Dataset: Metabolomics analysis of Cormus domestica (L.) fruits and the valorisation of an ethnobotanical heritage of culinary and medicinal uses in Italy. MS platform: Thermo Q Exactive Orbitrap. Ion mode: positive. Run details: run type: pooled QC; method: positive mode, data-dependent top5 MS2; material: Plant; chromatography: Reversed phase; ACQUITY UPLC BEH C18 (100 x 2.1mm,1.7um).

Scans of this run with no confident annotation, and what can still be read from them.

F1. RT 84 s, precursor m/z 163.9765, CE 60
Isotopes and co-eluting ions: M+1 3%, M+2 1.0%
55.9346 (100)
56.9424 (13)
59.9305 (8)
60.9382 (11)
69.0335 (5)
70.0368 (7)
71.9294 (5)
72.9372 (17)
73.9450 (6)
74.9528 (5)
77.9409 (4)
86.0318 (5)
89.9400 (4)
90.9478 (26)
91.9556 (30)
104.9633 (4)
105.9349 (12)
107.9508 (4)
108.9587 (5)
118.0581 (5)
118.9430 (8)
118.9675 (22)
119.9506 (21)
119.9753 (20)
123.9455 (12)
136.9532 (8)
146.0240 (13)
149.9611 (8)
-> Likely inorganic or metal-containing ion.

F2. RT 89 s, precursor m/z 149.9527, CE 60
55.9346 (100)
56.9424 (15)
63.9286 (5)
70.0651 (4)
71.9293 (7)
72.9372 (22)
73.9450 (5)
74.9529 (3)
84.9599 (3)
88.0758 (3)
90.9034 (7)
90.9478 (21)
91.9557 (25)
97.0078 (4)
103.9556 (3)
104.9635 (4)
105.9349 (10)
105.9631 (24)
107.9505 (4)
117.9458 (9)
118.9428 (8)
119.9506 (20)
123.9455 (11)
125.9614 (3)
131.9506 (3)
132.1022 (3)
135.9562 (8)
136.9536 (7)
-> Likely inorganic or metal-containing ion. The spectrum may be mixed.

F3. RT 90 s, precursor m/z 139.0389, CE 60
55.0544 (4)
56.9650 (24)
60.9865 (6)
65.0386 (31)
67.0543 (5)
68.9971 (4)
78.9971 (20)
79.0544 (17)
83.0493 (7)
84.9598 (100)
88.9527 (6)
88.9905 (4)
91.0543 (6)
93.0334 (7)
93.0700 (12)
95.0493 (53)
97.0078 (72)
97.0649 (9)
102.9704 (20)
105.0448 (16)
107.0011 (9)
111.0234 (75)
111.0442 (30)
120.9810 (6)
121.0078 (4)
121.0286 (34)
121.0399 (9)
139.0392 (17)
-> Tentative composition C7H7O3+. Much of the strong signal is not assigned to this ion. The spectrum may be mixed.

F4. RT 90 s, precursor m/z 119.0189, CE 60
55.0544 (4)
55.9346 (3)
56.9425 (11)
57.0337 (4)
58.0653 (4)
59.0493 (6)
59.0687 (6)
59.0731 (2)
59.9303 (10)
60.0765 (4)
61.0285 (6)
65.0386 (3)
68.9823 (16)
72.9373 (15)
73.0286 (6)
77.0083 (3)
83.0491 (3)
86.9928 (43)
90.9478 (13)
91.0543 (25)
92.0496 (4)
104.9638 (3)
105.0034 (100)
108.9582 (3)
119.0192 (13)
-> Likely magnesium adduct ion: MgC2H7O4+. The spectrum may be mixed.

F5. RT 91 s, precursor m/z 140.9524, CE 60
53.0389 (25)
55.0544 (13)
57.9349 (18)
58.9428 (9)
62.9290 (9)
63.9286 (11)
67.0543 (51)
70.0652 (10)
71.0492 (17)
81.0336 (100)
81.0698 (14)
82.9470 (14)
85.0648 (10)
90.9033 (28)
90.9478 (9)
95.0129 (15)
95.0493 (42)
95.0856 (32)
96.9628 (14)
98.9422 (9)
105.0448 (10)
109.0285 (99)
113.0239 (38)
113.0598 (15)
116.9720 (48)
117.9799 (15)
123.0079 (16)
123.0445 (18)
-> Unknown. The spectrum may be mixed.

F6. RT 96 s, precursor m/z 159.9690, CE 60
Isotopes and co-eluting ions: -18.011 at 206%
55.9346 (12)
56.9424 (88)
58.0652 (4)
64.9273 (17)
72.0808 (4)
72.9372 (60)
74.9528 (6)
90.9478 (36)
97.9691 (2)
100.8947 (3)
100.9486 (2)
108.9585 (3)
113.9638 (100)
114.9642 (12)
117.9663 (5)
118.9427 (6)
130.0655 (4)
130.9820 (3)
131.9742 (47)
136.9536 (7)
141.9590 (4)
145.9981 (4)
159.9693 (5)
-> Likely inorganic or metal-containing ion.

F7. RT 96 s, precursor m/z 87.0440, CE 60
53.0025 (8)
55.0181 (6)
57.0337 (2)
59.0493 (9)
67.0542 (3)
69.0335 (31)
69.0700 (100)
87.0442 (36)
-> Composition C4H7O2+; not identified further. A better scan would help confirm this. Much of the strong signal is not assigned to this ion. The spectrum may be mixed.

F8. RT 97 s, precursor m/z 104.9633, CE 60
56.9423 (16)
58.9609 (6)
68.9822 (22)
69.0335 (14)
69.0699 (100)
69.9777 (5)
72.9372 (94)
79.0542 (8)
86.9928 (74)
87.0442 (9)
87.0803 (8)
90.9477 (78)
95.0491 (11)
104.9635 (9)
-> Likely iron adduct ion: FeCH5O2+.
